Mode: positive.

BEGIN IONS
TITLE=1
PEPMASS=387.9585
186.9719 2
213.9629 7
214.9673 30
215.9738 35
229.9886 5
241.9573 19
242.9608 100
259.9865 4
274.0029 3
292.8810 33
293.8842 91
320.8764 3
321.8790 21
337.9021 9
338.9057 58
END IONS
Reads as inorganic or metal-containing ion.

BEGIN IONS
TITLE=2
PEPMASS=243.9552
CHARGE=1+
79.0544 2
135.0443 4
158.9626 3
187.9656 40
215.9604 100 C3H4N3NaO3PS+ (loss of CO)
228.9318 4
233.9707 10
243.9553 40 C4H4N3NaO4PS+ (precursor)
END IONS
Tentative composition C4H4N3NaO4PS+.

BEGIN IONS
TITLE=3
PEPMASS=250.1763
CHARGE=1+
88.0395 4 C3H6NO2+
98.0601 30 C5H8NO+
130.0866 7 C6H12NO2+
141.0662 35
159.0765 3
173.0923 100 C7H13N2O3+ (loss of C3H11NO)
205.1187 7 C8H17N2O4+ (loss of C2H7N)
END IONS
Tentative composition C10H24N3O4+.

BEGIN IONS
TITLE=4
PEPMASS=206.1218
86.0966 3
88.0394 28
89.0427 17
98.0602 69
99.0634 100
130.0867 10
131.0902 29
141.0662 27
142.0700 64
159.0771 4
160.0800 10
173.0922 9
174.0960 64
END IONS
Ion formula C8H17N2O4+; adduct and structure open. The selected precursor is its M+1 isotope peak.

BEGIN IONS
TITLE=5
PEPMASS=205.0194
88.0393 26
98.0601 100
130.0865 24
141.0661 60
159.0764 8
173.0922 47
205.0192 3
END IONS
No confident formula. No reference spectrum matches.

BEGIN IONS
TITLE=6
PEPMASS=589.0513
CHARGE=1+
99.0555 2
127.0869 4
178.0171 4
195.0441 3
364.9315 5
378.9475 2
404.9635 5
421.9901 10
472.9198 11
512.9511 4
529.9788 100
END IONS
Reads as inorganic or metal-containing ion.

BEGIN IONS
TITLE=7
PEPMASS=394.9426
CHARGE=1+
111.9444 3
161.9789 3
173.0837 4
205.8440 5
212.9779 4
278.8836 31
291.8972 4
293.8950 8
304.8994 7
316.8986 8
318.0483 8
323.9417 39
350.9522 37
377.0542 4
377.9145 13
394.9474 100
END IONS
Reads as inorganic or metal-containing ion.

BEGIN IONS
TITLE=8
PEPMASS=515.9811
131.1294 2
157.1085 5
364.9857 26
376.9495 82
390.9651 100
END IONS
Reads as inorganic or metal-containing ion.

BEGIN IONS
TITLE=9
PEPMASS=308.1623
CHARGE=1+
81.0701 32 C6H9+
83.0856 4
93.0700 6 C7H9+
95.0855 17 C7H11+
105.0699 9 C8H9+
107.0856 6 C8H11+
108.0211 4
109.0050 6 C2H6O3P+
119.0858 5 C9H11+
121.1015 11 C9H13+
123.1170 57 C9H15+
126.0317 100 C2H9NO3P+
137.1331 10 C10H17+
147.1170 21 C11H15+
165.1276 16 C11H17O+
272.1426 6
290.1516 57 C13H25NO4P+ (loss of H2O)
308.1617 6 C13H27NO5P+ (precursor)
END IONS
Tentative composition C13H27NO5P+.

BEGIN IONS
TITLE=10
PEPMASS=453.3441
89.1074 4 C4H13N2+
98.0602 33 C5H8NO+
100.1122 20 C6H14N+
115.0869 15 C5H11N2O+
182.1545 5 C11H20NO+
209.1653 25 C12H21N2O+
210.1494 18 C12H20NO2+
226.1914 9 C12H24N3O+
293.8854 3
294.8789 33
319.8736 3
326.2805 4 C18H36N3O2+
332.8598 8
336.2293 7 C18H30N3O3+
422.9381 5
435.3335 28 C24H43N4O3+ (loss of H2O)
436.9544 5
453.3440 100 C24H45N4O4+ (precursor)
END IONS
Tentative composition C24H45N4O4+.

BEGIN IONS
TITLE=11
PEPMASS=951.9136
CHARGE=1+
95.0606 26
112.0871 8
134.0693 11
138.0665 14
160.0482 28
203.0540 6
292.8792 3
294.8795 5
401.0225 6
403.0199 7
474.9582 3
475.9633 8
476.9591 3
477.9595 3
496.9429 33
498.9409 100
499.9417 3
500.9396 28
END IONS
Low-mass fragments fit 138.0665 C6H8N3O+, 112.0871 C5H10N3+, 95.0606 C5H7N2+. No confident formula. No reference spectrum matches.

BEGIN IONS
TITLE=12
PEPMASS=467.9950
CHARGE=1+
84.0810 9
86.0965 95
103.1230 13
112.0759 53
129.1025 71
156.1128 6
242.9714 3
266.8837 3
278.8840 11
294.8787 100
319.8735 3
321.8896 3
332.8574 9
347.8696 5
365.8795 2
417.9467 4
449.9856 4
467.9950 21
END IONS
Low-mass fragments fit 129.1025 C6H13N2O+, 112.0759 C6H10NO+, 103.1230 C5H15N2+, 86.0965 C5H12N+, 84.0810 C5H10N+. No confident formula. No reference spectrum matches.

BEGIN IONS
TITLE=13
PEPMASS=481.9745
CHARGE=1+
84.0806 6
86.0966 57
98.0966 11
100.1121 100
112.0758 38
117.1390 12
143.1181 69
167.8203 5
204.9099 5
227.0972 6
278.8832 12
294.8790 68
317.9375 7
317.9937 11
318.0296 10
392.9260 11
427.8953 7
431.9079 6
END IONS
Low-mass fragments fit 143.1181 C7H15N2O+, 117.1390 C6H17N2+, 112.0758 C6H10NO+, 100.1121 C6H14N+, 98.0966 C6H12N+, 86.0966 C5H12N+, 84.0806 C5H10N+. No confident formula. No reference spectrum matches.

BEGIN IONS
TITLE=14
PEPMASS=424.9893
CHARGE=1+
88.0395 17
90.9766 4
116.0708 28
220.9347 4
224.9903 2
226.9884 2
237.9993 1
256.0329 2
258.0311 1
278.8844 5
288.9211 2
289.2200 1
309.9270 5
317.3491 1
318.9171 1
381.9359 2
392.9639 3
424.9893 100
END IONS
Neutral losses: CH4O to 392.9639. Low-mass fragments fit 116.0708 C5H10NO2+, 88.0395 C3H6NO2+. No confident formula. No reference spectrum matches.

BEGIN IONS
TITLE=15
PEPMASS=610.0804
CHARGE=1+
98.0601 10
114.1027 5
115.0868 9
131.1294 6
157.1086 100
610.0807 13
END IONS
Low-mass fragments fit 157.1086 C6H13N4O+, 131.1294 C5H15N4+, 115.0868 C5H11N2O+, 98.0601 C5H8NO+. No confident formula. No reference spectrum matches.

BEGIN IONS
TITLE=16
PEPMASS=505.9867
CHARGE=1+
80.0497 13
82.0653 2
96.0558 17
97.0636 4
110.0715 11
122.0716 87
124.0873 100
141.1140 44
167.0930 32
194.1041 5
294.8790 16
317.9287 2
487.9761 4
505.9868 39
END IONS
Low-mass fragments fit 167.0930 C7H11N4O+, 141.1140 C6H13N4+, 124.0873 C6H10N3+, 122.0716 C6H8N3+, 110.0715 C5H8N3+, 96.0558 C4H6N3+, 80.0497 C5H6N+. No confident formula. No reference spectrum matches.

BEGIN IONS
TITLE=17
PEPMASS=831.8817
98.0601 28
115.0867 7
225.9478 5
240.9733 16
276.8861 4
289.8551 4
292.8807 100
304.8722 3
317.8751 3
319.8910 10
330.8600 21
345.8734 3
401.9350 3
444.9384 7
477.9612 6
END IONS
Low-mass fragments fit 115.0867 C5H11N2O+, 98.0601 C5H8NO+. No confident formula. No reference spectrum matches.

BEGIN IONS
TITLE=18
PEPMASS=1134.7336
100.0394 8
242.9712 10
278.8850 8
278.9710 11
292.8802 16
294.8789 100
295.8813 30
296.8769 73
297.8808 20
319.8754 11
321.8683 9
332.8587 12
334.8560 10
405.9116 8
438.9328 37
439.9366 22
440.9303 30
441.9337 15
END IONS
Low-mass fragments fit 100.0394 C4H6NO2+. No confident formula. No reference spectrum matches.

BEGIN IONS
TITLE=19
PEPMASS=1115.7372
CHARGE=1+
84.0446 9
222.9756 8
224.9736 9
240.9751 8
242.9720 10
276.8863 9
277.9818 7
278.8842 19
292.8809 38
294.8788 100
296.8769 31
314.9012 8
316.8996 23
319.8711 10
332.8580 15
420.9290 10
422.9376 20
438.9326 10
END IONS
Low-mass fragments fit 84.0446 C4H6NO+. No confident formula. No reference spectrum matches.

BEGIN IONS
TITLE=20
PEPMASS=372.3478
81.0701 5 C6H9+
83.0857 5 C6H11+
90.9767 13
95.0857 5 C7H11+
97.1014 6 C7H13+
109.1017 3
111.1170 3
283.2634 100 C18H35O2+ (loss of C4H11NO)
319.2993 3
372.3477 28 C22H46NO3+ (precursor)
END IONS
[M]+ of C22H46NO3; a weak lead is 2-hexadecanoyloxyethyl-(2-hydroxyethyl)-dimethylazanium, CCCCCCCCCCCCCCCC(=O)OCC[N+](C)(C)CCO or something close to it.
Candidates for C22H46NO3 [M]+, with the chance of each: 2-hexadecanoyloxyethyl-(2-hydroxyethyl)-dimethylazanium, CCCCCCCCCCCCCCCC(=O)OCC[N+](C)(C)CCO (66%) | not listed (34%)

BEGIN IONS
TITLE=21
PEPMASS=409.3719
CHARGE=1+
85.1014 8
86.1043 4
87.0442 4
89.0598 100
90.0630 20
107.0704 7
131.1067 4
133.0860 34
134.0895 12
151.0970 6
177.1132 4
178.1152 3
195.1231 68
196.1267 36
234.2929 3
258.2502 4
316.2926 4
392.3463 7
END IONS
Low-mass fragments fit 151.0970 C6H15O4+, 133.0860 C6H13O3+, 107.0704 C4H11O3+, 89.0598 C4H9O2+, 85.1014 C6H13+. No confident formula. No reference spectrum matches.

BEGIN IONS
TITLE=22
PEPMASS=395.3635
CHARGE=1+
81.0701 6 C6H9+
83.0856 6 C6H11+
95.0856 9 C7H11+
97.1012 6 C7H13+
109.1015 8 C8H13+
121.1014 3 C9H13+
123.1172 3 C9H15+
133.1016 3 C10H13+
142.1594 4 C9H20N+
195.1231 3
196.1272 3
210.1859 4 C13H24NO+
301.2897 4 C22H37+ (loss of C2H10N2O2)
319.2991 9
335.3415 6
336.3263 17 C22H42NO+ (loss of C2H5NO)
353.3531 21 C22H45N2O+ (loss of C2H2O)
395.3637 100 C24H47N2O2+ (precursor)
END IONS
Tentative composition C24H47N2O2+.

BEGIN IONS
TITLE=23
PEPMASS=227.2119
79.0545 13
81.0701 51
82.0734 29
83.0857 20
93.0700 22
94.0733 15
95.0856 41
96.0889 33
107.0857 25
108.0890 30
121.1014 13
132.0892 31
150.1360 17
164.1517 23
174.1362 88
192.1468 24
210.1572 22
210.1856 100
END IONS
Tentatively the lipid FA 10:1 amide of 1,3-diaminopropane (C13H26N2O, [M+H]+). Much of the strong signal is not assigned to this ion.

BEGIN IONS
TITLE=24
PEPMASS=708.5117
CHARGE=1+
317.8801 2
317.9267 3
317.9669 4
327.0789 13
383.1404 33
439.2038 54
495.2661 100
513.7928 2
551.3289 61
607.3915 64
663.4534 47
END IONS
Neutral losses: C2H7N to 663.4534. Formula candidates: C44H71NO4P+ (score 0.21, explains 86%). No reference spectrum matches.

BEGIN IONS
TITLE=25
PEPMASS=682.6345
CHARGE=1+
81.0700 15 C6H9+
83.0856 8 C6H11+
90.0550 8 C3H8NO2+
91.0540 7 C7H7+
93.0699 7 C7H9+
95.0856 10 C7H11+
97.1013 9 C7H13+
108.0806 10 C7H10N+
262.2531 53 C18H32N+
263.2353 8
276.2685 30 C19H34N+
280.2636 33 C18H34NO+
294.2804 19 C19H36NO+
312.2898 8 C19H38NO2+
317.9702 8
628.6002 11
664.6236 100 C42H82NO4+ (loss of H2O)
682.6307 11 C42H84NO5+ (precursor)
END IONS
Likely formula C42H83NO5 ([M+H]+, ion C42H84NO5+).

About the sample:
Instrument: Q Exactive
Preparation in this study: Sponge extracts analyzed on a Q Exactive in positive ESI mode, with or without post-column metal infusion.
Material: sponge extract
Method: positive mode, no metal infusion
Dataset: 06102022 QE pos-mode
MassIVE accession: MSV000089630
